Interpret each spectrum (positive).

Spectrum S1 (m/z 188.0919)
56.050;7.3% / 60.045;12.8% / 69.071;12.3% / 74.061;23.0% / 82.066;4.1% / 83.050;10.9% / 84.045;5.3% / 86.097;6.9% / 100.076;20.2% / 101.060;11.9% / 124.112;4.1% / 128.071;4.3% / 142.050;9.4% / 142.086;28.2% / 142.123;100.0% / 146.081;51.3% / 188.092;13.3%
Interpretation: The ion is C8H14NO4+. Estimated probability 1.00. Eluted at 0.5 min.
Annotated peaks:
56.050 = C3H6N+
60.045 = C2H6NO+
69.071 = C5H9+
74.061 = C3H8NO+
82.066 = C5H8N+
83.050 = C5H7O+
84.045 = C4H6NO+
86.097 = C5H12N+
100.076 = C5H10NO+ (loss of C3H4O3)
101.060 = C5H9O2+ (loss of C3H5NO2)
128.071 = C6H10NO2+ (loss of C2H4O2)
142.050 = C6H8NO3+ (loss of C2H6O)
142.086 = C7H12NO2+ (loss of CH2O2)
146.081 = C6H12NO3+ (loss of C2H2O)
188.092 = precursor

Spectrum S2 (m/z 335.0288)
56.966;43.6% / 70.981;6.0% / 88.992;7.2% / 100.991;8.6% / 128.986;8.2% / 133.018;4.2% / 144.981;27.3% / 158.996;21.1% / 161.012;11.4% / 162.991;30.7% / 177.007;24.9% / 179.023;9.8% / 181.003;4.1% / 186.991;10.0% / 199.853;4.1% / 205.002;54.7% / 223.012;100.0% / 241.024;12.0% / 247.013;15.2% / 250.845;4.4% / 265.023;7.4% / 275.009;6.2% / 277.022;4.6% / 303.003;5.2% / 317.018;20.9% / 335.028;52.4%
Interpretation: Likely metal adduct ion. Estimated probability 0.90. Eluted at 0.4 min.

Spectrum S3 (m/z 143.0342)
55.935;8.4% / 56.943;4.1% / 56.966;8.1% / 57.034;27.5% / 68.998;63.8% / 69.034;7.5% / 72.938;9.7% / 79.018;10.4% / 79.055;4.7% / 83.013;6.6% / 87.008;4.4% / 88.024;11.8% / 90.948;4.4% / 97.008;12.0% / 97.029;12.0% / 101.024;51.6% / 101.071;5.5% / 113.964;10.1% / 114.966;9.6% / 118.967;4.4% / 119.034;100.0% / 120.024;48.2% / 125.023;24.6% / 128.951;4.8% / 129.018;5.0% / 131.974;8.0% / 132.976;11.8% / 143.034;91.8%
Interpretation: The ion is C6H7O4+. Eluted at 0.5 min.

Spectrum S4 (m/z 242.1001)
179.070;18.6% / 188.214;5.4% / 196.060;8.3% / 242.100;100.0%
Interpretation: Ion formula probably C9H17NNaO5+. Another ion of the same compound would help confirm this. Eluted at 0.5 min.

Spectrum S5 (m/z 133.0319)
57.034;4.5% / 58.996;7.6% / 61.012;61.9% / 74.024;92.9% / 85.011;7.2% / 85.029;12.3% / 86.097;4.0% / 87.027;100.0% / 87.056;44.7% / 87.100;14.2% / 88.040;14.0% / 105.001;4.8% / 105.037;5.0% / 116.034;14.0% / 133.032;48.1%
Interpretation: The ion is C5H9O2S+. This scan alone may not settle the call. Eluted at 0.3 min.

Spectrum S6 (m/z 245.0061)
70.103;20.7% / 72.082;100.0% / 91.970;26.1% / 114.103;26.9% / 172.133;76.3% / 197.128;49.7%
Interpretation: Ion formula probably C7H10KO7+. Another ion of the same compound would help confirm this. Eluted at 0.5 min.

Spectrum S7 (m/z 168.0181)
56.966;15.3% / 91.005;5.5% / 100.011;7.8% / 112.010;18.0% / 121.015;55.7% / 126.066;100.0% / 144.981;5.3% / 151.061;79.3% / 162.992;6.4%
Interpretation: Formula: undetermined. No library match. Eluted at 0.4 min.

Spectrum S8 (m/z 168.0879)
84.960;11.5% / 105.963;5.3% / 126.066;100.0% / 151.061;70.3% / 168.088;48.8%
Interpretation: Tentatively 2-(4-methyl-6-oxo-1H-pyrimidin-2-yl)guanidine, Cc1cc(=O)[nH]c(N=C(N)N)n1 (C6H9N5O, [M+H]+). Estimated probability 0.55. Eluted at 0.5 min.
Annotated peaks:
126.066 = C5H8N3O+ (loss of CH2N2)
151.061 = C6H7N4O+ (loss of NH3)
168.088 = precursor
Candidates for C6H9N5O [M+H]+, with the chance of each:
2-(4-methyl-6-oxo-1H-pyrimidin-2-yl)guanidine, Cc1cc(=O)[nH]c(N=C(N)N)n1: 0.55
2-amino-5,6,7,8-tetrahydro-3H-pteridin-4-one, Nc1nc2c(c(=O)[nH]1)NCCN2: 0.03
something else: 0.42

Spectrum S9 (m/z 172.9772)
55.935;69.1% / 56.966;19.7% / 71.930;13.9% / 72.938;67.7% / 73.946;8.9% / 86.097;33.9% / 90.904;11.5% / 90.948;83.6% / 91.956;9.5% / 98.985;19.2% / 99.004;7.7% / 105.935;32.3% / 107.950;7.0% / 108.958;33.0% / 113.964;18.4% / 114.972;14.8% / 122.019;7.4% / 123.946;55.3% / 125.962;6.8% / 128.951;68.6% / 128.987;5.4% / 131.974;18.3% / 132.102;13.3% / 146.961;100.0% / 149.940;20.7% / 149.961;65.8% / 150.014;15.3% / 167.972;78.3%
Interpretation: Likely inorganic or metal-containing ion. Estimated probability 0.80. Eluted at 0.4 min.

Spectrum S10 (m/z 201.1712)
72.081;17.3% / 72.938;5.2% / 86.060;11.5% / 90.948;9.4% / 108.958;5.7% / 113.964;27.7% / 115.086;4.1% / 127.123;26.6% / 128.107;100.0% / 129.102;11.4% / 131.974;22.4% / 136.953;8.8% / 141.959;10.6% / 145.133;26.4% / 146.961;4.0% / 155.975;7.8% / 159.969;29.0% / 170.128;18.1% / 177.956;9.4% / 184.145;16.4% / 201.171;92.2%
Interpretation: Ion C9H21N4O+, likely [M+H]+ of C9H20N4O; structure open. Estimated probability 0.89. Eluted at 0.5 min.
Annotated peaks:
72.081 = C4H10N+
86.060 = C4H8NO+
115.086 = C5H11N2O+ (loss of C4H10N2)
127.123 = C7H15N2+ (loss of C2H6N2O)
128.107 = C7H14NO+ (loss of C2H7N3)
129.102 = C6H13N2O+ (loss of C3H8N2)
145.133 = C7H17N2O+ (loss of C2H4N2)
170.128 = C8H16N3O+ (loss of CH5N)
184.145 = C9H18N3O+ (loss of NH3)
201.171 = precursor
Candidates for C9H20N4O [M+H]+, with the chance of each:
CCC(=O)NCCCCNC(N)=NC (in silico): 0.17
something else: 0.83

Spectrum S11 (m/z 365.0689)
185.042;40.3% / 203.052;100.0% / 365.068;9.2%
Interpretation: Formula candidates: C17H17O7S+, score 0.87. If right, neutral C17H16O7S, [M+H]+. If C17H17O7S+: fragment formulas: 203.052 C12H11OS+, 185.042 C12H9S+. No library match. Eluted at 0.5 min.

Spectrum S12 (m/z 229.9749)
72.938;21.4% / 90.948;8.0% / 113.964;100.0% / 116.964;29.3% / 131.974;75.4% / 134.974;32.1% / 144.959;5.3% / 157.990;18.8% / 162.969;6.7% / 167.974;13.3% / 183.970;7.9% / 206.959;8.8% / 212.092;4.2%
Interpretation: Likely inorganic or metal-containing ion. Estimated probability 0.80. Eluted at 0.4 min.

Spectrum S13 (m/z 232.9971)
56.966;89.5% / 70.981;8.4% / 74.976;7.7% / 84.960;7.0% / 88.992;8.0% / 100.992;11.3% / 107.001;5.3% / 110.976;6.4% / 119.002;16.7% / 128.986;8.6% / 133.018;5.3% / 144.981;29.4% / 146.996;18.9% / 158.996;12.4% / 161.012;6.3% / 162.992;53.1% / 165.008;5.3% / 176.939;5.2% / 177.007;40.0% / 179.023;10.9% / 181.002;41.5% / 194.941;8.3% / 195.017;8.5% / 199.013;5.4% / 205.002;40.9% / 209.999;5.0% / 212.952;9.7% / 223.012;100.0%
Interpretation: Reads as calcium adduct ion (CaC6H9O7+). Estimated probability 0.96. Eluted at 0.4 min.

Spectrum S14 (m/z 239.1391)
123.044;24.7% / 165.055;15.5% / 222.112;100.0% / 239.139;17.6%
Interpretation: [M+H]+ of C12H18N2O3, probably N-(3-aminopropyl)-3-(3,4-dihydroxyphenyl)propanimidic acid, NCCCNC(=O)CCc1ccc(O)c(O)c1. Estimated probability 0.72. Eluted at 0.4 min.
Annotated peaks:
123.044 = C7H7O2+
165.055 = C9H9O3+ (loss of C3H10N2)
222.112 = C12H16NO3+ (loss of NH3)
239.139 = precursor
Candidates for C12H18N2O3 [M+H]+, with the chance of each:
N-(3-aminopropyl)-3-(3,4-dihydroxyphenyl)propanimidic acid, NCCCNC(=O)CCc1ccc(O)c(O)c1: 0.72
something else: 0.28

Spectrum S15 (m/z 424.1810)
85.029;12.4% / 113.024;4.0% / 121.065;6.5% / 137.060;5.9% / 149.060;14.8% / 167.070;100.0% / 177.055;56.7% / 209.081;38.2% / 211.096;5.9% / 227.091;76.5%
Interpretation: Tentatively COc1cc(C(O)C(CO)OC2OC(CO)C(O)C(O)C2O)cc(OC)c1O or a related isomer (C17H26O11, [M+NH4]+). Estimated probability 0.51. Eluted at 0.4 min.
Annotated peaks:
85.029 = C4H5O2+
113.024 = C5H5O3+
121.065 = C8H9O+
137.060 = C8H9O2+
149.060 = C9H9O2+
167.070 = C9H11O3+
177.055 = C10H9O3+
209.081 = C11H13O4+
211.096 = C11H15O4+
227.091 = C11H15O5+
Candidates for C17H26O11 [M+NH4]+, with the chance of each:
COc1cc(C(O)C(O)CO)cc(OC)c1OC1OC(CO)C(O)C(O)C1O: 0.15
COc1cc(C(O)C(CO)OC2OC(CO)C(O)C(O)C2O)cc(OC)c1O: 0.13
COc1cc(C(OC2OC(CO)C(O)C(O)C2O)C(O)CO)cc(OC)c1O: 0.12
COc1cc(C(O)C(O)COC2OC(CO)C(O)C(O)C2O)cc(OC)c1O: 0.03
something else: 0.57

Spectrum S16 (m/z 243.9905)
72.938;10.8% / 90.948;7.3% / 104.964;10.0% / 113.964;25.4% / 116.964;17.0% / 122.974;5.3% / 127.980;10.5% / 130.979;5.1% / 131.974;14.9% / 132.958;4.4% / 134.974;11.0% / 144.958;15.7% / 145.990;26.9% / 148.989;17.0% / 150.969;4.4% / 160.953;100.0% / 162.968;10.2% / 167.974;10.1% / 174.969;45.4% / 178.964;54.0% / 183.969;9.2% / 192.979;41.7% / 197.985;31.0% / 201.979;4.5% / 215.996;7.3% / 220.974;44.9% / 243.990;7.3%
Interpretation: Likely inorganic or metal-containing ion. Estimated probability 0.80. Eluted at 0.4 min.

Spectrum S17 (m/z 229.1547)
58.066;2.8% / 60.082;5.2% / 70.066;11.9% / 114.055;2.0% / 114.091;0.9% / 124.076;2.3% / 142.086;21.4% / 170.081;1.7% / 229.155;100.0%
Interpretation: [M]+ of C11H21N2O3, probably Tmap, CC(C(=O)N1CCCC1C(=O)[O-])[N+](C)(C)C. Estimated probability 0.70. Eluted at 0.4 min.
Annotated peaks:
58.066 = C3H8N+
60.082 = C3H10N+ protonated trimethylamine
70.066 = C4H8N+ pyrrolinium (proline/pyrrolidine immonium)
114.055 = C5H8NO2+
114.091 = C6H12NO+
124.076 = C7H10NO+
142.086 = C7H12NO2+ (loss of C4H9NO)
170.081 = C8H12NO3+ (loss of C3H9N)
229.155 = precursor
Candidates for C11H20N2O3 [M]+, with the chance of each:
Tmap, CC(C(=O)N1CCCC1C(=O)[O-])[N+](C)(C)C: 0.70
something else: 0.30

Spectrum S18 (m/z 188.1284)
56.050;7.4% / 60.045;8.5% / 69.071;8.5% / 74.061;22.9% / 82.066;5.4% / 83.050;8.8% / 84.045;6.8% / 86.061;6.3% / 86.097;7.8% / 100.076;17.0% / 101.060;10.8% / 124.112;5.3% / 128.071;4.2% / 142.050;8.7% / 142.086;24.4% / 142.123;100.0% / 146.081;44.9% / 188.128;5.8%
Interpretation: Tentatively CC(O)C(NC1CCCC1)C(=O)O (C9H17NO3, [M+H]+). Estimated probability 0.64. Eluted at 0.5 min.
Annotated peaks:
56.050 = C3H6N+
60.045 = C2H6NO+
69.071 = C5H9+
74.061 = C3H8NO+
82.066 = C5H8N+
83.050 = C5H7O+
84.045 = C4H6NO+
86.061 = C4H8NO+
86.097 = C5H12N+
100.076 = C5H10NO+ (loss of C4H8O2)
101.060 = C5H9O2+ (loss of C4H9NO)
124.112 = C8H14N+ (loss of CH2O2 + H2O)
128.071 = C6H10NO2+ (loss of C3H8O)
142.086 = C7H12NO2+ (loss of C2H6O)
142.123 = C8H16NO+ (loss of CH2O2)
146.081 = C6H12NO3+ (loss of C3H6)
188.128 = precursor
Candidates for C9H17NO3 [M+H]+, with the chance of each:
CC(O)C(NC1CCCC1)C(=O)O: 0.64
3-methyl-2-(2-oxopropylamino)pentanoic acid, CCC(C)C(NCC(C)=O)C(=O)O: 0.08
4-methyl-2-(2-oxopropylamino)pentanoic acid, CC(=O)CNC(CC(C)C)C(=O)O: 0.03
something else: 0.25

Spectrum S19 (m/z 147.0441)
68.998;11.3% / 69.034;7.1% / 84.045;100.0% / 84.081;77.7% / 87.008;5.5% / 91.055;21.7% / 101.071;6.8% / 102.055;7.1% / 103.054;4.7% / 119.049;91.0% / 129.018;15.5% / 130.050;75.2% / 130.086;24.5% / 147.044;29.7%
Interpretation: Precursor loses CO to 119.049, C6H6 to 68.998. Fragments with one fitting formula: 91.055 C7H7+, 84.081 C5H10N+, 84.045 C4H6NO+, 69.034 C4H5O+. Formula: undetermined. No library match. Eluted at 0.3 min.

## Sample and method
Organism or sample type: Solanum tuberosum
Instrument: Orbitrap
Extract: methanol with 1% acetic acid
Material: tuber skin (periderm)
